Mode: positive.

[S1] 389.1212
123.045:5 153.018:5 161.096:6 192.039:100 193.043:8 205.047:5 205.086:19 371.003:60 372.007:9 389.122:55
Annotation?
Tentative composition C20H21O8+. A better scan would help confirm this. Some main peaks are unassigned, so the spectrum may be mixed. tR 143 s.

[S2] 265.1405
74.096:2 91.926:2 122.071:3 135.003:2 217.120:26[C12H18NaO2+ (CH4O2 lost)] 235.131:29[C12H20NaO3+ (CH2O lost)] 236.133:2 237.909:2 247.024:2 265.141:100[precursor]
Annotation?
Tentative composition C13H22NaO4+. A better scan would help confirm this. (p = 0.71). tR 138 s.

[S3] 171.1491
55.055:28[C4H7+] 72.045:28[C3H6NO+ (C6H13N lost)] 83.086:25[C6H11+ (C3H8N2O lost)] 88.953:21 89.071:43[C3H9N2O+ (C6H10 lost)] 97.101:28[C7H13+ (C2H6N2O lost)] 100.112:100[C6H14N+ (C3H5NO lost)] 142.147:57 148.977:25 171.149:61[precursor]
What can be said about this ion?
C9H19N2O+; most likely C9H18N2O as [M+H]+. No structure assigned. (p = 0.87). tR 163 s.
Ranked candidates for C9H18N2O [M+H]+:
- 31% 3-Cyclohexyl-1,1-dimethylurea, CN(C)C(=O)NC1CCCCC1
- 4% 1-Cyclohexyl-3-ethylurea, CCNC(=O)NC1CCCCC1
- 65% something else

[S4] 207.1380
84.960:96 85.029:100[C4H5O2+] 123.117:80[C9H15+ (C4H4O2 lost)] 143.997:37 147.117:19[C11H15+ (C2H4O2 lost)] 149.060:23[C9H9O2+ (C4H10 lost)] 149.097:20[C10H13O+ (C3H6O lost)] 189.091:19 189.127:19[C13H17O+ (H2O lost)] 207.138:63[precursor]
What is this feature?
C13H19O2+; most likely C13H18O2 as [M+H]+. No structure assigned. (p = 0.86). tR 133 s.

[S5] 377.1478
61.029:5[C2H5O2+] 69.034:6[C4H5O+] 99.044:6[C5H7O2+] 123.978:6 137.060:44[C8H9O2+] 138.063:9 243.087:100 328.889:7 377.147:100[precursor]
Annotation?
[M+H]+ of C17H20N4O6; best candidate, uncertain: Riboflavin, Cc1cc2nc3c(=O)[nH]c(=O)nc-3n(CC(O)C(O)C(O)CO)c2cc1C. Likely class: Pteridines and derivatives. (p = 0.63). tR 121 s.
Ranked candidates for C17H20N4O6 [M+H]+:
- 63% Riboflavin, Cc1cc2nc3c(=O)[nH]c(=O)nc-3n(CC(O)C(O)C(O)CO)c2cc1C
- 12% Cc1cc2nc3[nH]c(=O)n(CC(O)C(O)C(O)CO)c(=O)c3nc2cc1C
- 9% Cc1cc2nc(-c3nnco3)c(=O)n(CC(O)C(O)C(O)CO)c2cc1C
- 6% Cc1cccc2c1nc1c(=O)n(C)c(=O)nc-1n2CC(O)C(O)C(O)CO
- 10% something else

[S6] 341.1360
137.060:64[C8H9O2+] 187.075:40[C12H11O2+] 189.091:100[C12H13O2+] 190.095:14 217.086:25[C13H13O3+] 263.107:11[C18H15O2+ (C2H6O3 lost)] 279.101:13[C18H15O3+ (C2H6O2 lost)] 291.101:24[C19H15O3+ (CH6O2 lost)] 311.128:13[C19H19O4+ (CH2O lost)] 323.127:26[C20H19O4+ (H2O lost)]
Identity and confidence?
Likely pinoresinol, COc1cc(C2OCC3C(c4ccc(O)c(OC)c4)OCC23)ccc1O (C20H22O6, [M+H-H2O]+). (p = 0.70). tR 141 s.
Ranked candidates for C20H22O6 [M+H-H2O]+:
- 70% pinoresinol, COc1cc(C2OCC3C(c4ccc(O)c(OC)c4)OCC23)ccc1O
- 8% COc1cc(C2c3cc(O)c(OC)cc3CC3C(O)OCC23)ccc1O
- 7% COc1cc(C2c3cc(O)c(OC)cc3C(O)C3COCC23)ccc1O
- 15% something else

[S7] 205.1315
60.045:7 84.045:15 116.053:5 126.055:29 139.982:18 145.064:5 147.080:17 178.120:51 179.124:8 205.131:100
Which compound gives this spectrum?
Tentative composition C10H18N2NaO+. tR 173 s.

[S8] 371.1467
153.018:11[C7H5O4+] 154.022:1 189.052:1[C9H10NaO3+] 204.076:9[C10H13NaO3+•] 205.081:1 226.986:2 244.997:3 263.008:1 303.013:1 371.147:100[precursor]
Best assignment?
Tentative composition C19H24NaO6+. (p = 0.74). tR 148 s.

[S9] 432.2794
89.060:100[C4H9O2+ (*CCOCCO)] 133.086:71[C6H13O3+ (*CCOCCOCCO)] 177.112:18[C8H17O4+ (*CCOCCOCCOCCO)] 415.253:15[C18H39O10+ (NH3 lost)] 416.254:4
Identity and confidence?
Likely Nonaethylene glycol, OCCOCCOCCOCCOCCOCCOCCOCCOCCO (C18H38O10, [M+NH4]+). Likely class: Organooxygen compounds. (p = 0.87). tR 127 s.
Ranked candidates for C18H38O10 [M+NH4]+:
- 87% Nonaethylene glycol, OCCOCCOCCOCCOCCOCCOCCOCCOCCO
- 13% something else

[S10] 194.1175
58.066:17[C3H8N+] 105.070:3[C8H9+ (C3H7NO2 lost)] 107.049:6[C7H7O+ (C4H9NO lost)] 135.044:53[C8H7O2+ (C3H9N lost)] 136.048:4 145.028:19 149.060:3[C9H9O2+ (C2H7N lost)] 170.973:3 177.055:32 194.118:100[precursor]
What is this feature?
Tentative composition C11H16NO2+. (p = 0.79). tR 143 s.
Ranked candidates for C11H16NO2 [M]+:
- 16% (4-carboxyphenyl)methyl-trimethylazanium, C[N+](C)(C)Cc1ccc(C(=O)O)cc1
- 84% something else

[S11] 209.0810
55.018:79[C3H3O+] 84.960:100 121.065:32[C8H9O+ (C3H4O3 lost)] 143.997:38 145.029:33[C9H5O2+ (C2H8O2 lost)] 149.060:60[C9H9O2+ (C2H4O2 lost)] 150.066:37 177.055:85[C10H9O3+ (CH4O lost)] 191.070:41[C11H11O3+ (H2O lost)] 209.081:61[precursor]
What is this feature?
Composition C11H13O4+; not identified further. (p = 1.00). tR 160 s.

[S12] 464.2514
91.926:4 151.040:5[C8H7O3+] 153.019:5[C7H5O4+] 192.089:4 213.112:4 284.186:7 302.197:100[C16H24N5O+] 303.201:30 376.113:4 464.249:31[precursor]
What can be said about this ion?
C22H34N5O6+; most likely C22H33N5O6 as [M+H]+. No structure assigned. Likely class: Polypeptides. A better scan would help confirm this. (p = 0.88). tR 131 s.
Ranked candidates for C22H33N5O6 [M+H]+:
- 11% CC(C)CC(N)C(=O)NC(CCC(N)=O)C(=O)NCC(=O)NC(Cc1ccccc1)C(=O)O (in silico)
- 3% CCC(C)C(N)C(=O)NC(CCC(N)=O)C(=O)NCC(=O)NC(Cc1ccccc1)C(=O)O (in silico)
- 86% something else

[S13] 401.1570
91.927:1 153.018:1[C7H5O4+] 204.076:10[C10H13NaO3+•] 205.080:1 401.157:100[precursor]
What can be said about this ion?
Tentative composition C20H26NaO7+. (p = 0.83). tR 150 s.
Ranked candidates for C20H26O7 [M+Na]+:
- 14% 4,7,9,9'-Tetrahydroxy-3,3'-dimethoxy-8-O-4'-neolignan, COc1cc(C(O)C(CO)Oc2ccc(CCCO)cc2OC)ccc1O
- 10% COc1cc(C(O)C(OC)Oc2ccc(CCCO)cc2OC)ccc1O (in silico)
- 3% CCc1cc(OC)c(OC(CO)C(O)c2ccc(OC)c(O)c2)c(OC)c1 (in silico)
- 73% something else

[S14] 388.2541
89.060:100[C4H9O2+ (*CCOCCO)] 133.086:58[C6H13O3+ (*CCOCCOCCO)] 134.089:3 153.018:4 177.112:16[C8H17O4+ (*CCOCCOCCOCCO)] 235.023:5 371.225:16 372.228:3
What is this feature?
Likely Octaethylene glycol, OCCOCCOCCOCCOCCOCCOCCOCCO (C16H34O9, [M+NH4]+). (p = 0.89). tR 116 s.
Ranked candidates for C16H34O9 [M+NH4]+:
- 89% Octaethylene glycol, OCCOCCOCCOCCOCCOCCOCCOCCO
- 11% something else

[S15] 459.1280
123.044:37[C7H7O2+] 139.039:46[C7H7O3+] 153.018:100[C7H5O4+] 165.055:8[C9H9O3+] 233.045:23[C12H9O5+] 247.060:13[C13H11O5+] 261.037:8 275.055:22[C14H11O6+] 291.085:15[C15H15O6+] 399.108:7[C21H19O8+ (C2H4O2 lost)]
Best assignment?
Tentative composition C23H23O10+. A better scan would help confirm this. (p = 0.73). tR 144 s.

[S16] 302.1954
73.029:32[C3H5O2+] 123.044:26[C7H7O2+] 133.065:35[C9H9O+] 137.060:62[C8H9O2+] 140.047:42[C7H8O3+•] 155.070:100[C8H11O3+] 165.091:33[C10H13O2+] 181.050:66 209.081:13 227.091:35
Which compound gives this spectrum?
Tentative composition C15H28NO5+. (p = 0.72). tR 118 s.

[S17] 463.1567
161.060:3 205.047:100[C9H10NaO4+] 206.050:9 266.076:17[C11H15NaO6+•] 267.014:8[C11H7O8+] 463.157:91[precursor]
Best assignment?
[M+Na]+ of C21H28O10; best candidate, uncertain: COc1cc(C(O)C(CO)Oc2c(OC)cc(C(O)C(O)CO)cc2OC)ccc1O. (p = 0.58). tR 115 s.
Ranked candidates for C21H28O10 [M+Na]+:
- 58% COc1cc(C(O)C(CO)Oc2c(OC)cc(C(O)C(O)CO)cc2OC)ccc1O
- 42% something else

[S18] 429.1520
91.926:6 159.042:3[C8H8NaO2+] 204.076:61[C10H13NaO3+•] 205.080:7 217.047:6[C10H10NaO4+] 231.062:3[C11H12NaO4+] 248.065:3 399.140:12[C20H24NaO7+ (CH2O lost)] 400.142:2 429.152:100[precursor]
Which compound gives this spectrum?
[M+Na]+ of C21H26O8; best candidate, uncertain: COc1cc(CCCO)ccc1OC(CO)C(=O)c1cc(OC)c(O)c(OC)c1. (p = 0.51). tR 175 s.
Ranked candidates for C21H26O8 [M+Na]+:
- 51% COc1cc(CCCO)ccc1OC(CO)C(=O)c1cc(OC)c(O)c(OC)c1
- 49% something else

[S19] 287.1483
107.049:29[C7H7O+] 135.080:14[C9H11O+] 163.075:48 164.079:6 167.070:100[C9H11O3+] 168.074:10 195.102:38[C11H15O3+ (C3H8O3 lost)] 196.105:6 211.096:7[C11H15O4+ (C3H8O2 lost)] 213.112:35[C11H17O4+ (C3H6O2 lost)]
Which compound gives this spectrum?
C14H23O6+; most likely C14H22O6 as [M+H]+. No structure assigned. (p = 0.86). tR 134 s.
Ranked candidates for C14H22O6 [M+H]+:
- 14% COc1cc(CCCO)cc(OC)c1OC(CO)CO
- 86% something else

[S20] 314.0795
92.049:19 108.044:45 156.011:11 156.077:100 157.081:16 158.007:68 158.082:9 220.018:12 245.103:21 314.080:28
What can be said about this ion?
Small ions: 158.082 C7H12NO3+, 92.049 C6H6N+. Formula candidates: C12H16N3O5S+ (82% of fragment height). tR 184 s.

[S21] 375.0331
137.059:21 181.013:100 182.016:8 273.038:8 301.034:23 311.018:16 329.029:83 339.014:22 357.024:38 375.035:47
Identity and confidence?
Precursor loses H2O to 357.024, CH2O2 to 329.029, CH2O2 + H2O to 311.018, C2H2O3 to 301.034. Formula candidates: C17H11O10+ (79% of fragment height); C9H15N2O12S+ (87% of fragment height). If C17H11O10+: fragment formulas: 357.024 C17H9O9+, 329.029 C16H9O8+, 301.034 C15H9O7+, 273.038 C14H9O6+, 181.013 C8H5O5+. tR 130 s.

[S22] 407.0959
185.042:10[C6H10NaO5+] 230.020:3 245.042:92[C11H10NaO5+] 246.045:10 407.095:100[precursor]
Annotation?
Likely Calycanthoside, COc1cc2ccc(=O)oc2c(OC)c1OC1OC(CO)C(O)C(O)C1O or a close isomer (C17H20O10, [M+Na]+). (p = 0.83). tR 121 s.
Ranked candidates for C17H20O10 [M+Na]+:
- 17% Calycanthoside, COc1cc2ccc(=O)oc2c(OC)c1OC1OC(CO)C(O)C(O)C1O
- 4% Tomenin, COc1cc2oc(=O)ccc2c(OC2OC(CO)C(O)C(O)C2O)c1OC
- 3% COc1cc2ccc(=O)oc2c(OC2OC(CO)C(O)C(O)C2O)c1OC
- 3% Mandshurin, COc1cc2oc(=O)ccc2c(OC)c1OC1OC(CO)C(O)C(O)C1O
- 73% something else

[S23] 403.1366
191.031:2 206.055:59[C9H11NaO4+•] 207.059:8 403.136:100[precursor]
What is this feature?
[M+Na]+ of C19H24O8; best candidate, uncertain: COc1cc(C(O)C(CO)Oc2c(OC)cc(CO)cc2OC)ccc1O. Likely class: Dibenzylbutane lignans. (p = 0.57). tR 140 s.
Ranked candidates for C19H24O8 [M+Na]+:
- 57% COc1cc(C(O)C(CO)Oc2c(OC)cc(CO)cc2OC)ccc1O
- 43% something else

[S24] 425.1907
123.044:4[C7H7O2+] 127.039:4[C6H7O3+] 140.068:4 147.092:16[C9H11N2+] 233.028:4[C8H9O8+] 242.035:5 323.160:4[C16H23N2O5+] 363.194:6 365.172:7[C18H25N2O6+ (C2H4O2 lost)] 425.190:100[precursor]
Annotation?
Tentative composition C20H29N2O8+. A better scan would help confirm this. (p = 0.65). tR 126 s.

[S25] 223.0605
58.066:6 93.070:5[C7H9+] 119.049:5[C8H7O+] 121.065:4[C8H9O+] 163.039:8[C9H7O3+ (C2H4O2 lost)] 165.055:9[C9H9O3+ (C2H2O2 lost)] 190.026:13[C10H6O4+•] 207.029:4[C10H7O5+ (CH4 lost)] 208.037:19[C10H8O5+•] 223.060:100[precursor]
Which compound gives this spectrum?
Tentatively Isofraxidin, COc1cc2ccc(=O)oc2c(OC)c1O or a related isomer (C11H10O5, [M+H]+). (p = 0.59). tR 120 s.

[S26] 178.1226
56.965:2 58.066:21[C3H8N+] 59.073:2 91.054:12[C7H7+ (C4H9NO lost)] 119.049:47[C8H7O+ (C3H9N lost)] 120.052:4 128.951:1 129.039:2 166.057:2 178.123:100[precursor]
Which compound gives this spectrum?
Composition C11H16NO+; not identified further. A better scan would help confirm this. (p = 0.98). tR 119 s.
Ranked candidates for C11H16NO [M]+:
- 14% (2-formylphenyl)methyl-trimethylazanium, C[N+](C)(C)Cc1ccccc1C=O
- 8% trimethyl(phenacyl)azanium, C[N+](C)(C)CC(=O)c1ccccc1
- 5% (3-formylphenyl)methyl-trimethylazanium, C[N+](C)(C)Cc1cccc(C=O)c1
- 73% something else

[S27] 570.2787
73.029:11[C3H5O2+] 85.029:32[C4H5O2+] 97.029:13[C5H5O2+] 141.018:59[C6H5O4+] 142.022:11 145.049:11[C6H9O4+] 177.091:100[C11H13O2+] 178.094:12 193.086:76[C11H13O3+] 221.117:30[C13H17O3+]
What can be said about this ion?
Tentative composition C30H40N3O8+. A better scan would help confirm this. (p = 0.65). tR 145 s.

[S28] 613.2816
126.022:36[C2H8NO3S+] 208.064:12[C7H14NO4S+] 209.133:14 227.143:14[C16H19O+] 319.241:20 337.252:50 462.267:100[C22H40NO9+] 463.271:33 480.278:29[C22H42NO10+] 498.289:19
Which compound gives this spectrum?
Tentatively 3-Sulfocholyltaurine, CC(CCC(=O)NCCS(=O)(=O)O)C1CCC2C3C(O)CC4CC(OS(=O)(=O)O)CCC4(C)C3CC(O)C12C or a related isomer (C26H45NO10S2, [M+NH4]+). Likely class: Steroids and steroid derivatives. (p = 0.52). tR 182 s.
Ranked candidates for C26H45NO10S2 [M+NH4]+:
- 28% 3-Sulfocholyltaurine, CC(CCC(=O)NCCS(=O)(=O)O)C1CCC2C3C(O)CC4CC(OS(=O)(=O)O)CCC4(C)C3CC(O)C12C
- 14% CC(CCC(=O)NCCS(=O)(=O)O)C1CCC2C3C(OS(=O)(=O)O)CC4CC(O)CCC4(C)C3CC(O)C12C
- 3% CC(CCC(=O)NCCS(=O)(=O)O)C1CCC2C3C(O)CC4CC(O)CCC4(C)C3CC(OS(=O)(=O)O)C12C (in silico)
- 55% something else

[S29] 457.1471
123.044:5[C7H7O2+] 139.040:4[C7H7O3+] 145.051:3 151.039:6[C8H7O3+] 153.018:3[C7H5O4+] 167.034:12[C8H7O4+] 193.086:4[C11H13O3+] 211.097:5[C11H15O4+] 256.936:3 457.147:100[precursor]
Best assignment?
Tentative composition C24H25O9+. A better scan would help confirm this. (p = 0.55). tR 172 s.

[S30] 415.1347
89.060:9[C4H9O2+] 103.039:15[C4H7O3+] 133.086:3[C6H13O3+] 139.039:2 145.029:12[C9H5O2+] 177.055:39[C10H9O3+] 178.057:4 219.065:4[C12H11O4+] 251.091:8[C13H15O5+] 415.137:100[precursor]
What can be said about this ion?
Tentative composition C20H24NaO8+. A better scan would help confirm this. (p = 0.58). tR 125 s.

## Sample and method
Organism or sample type: Mus musculus
Instrument: Q Exactive
Study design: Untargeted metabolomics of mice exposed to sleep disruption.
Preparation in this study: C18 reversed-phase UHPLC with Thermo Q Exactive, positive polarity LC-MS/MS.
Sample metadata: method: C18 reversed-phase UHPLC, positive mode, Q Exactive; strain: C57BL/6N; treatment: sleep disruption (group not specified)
Dataset: ONR MouseStudy
MassIVE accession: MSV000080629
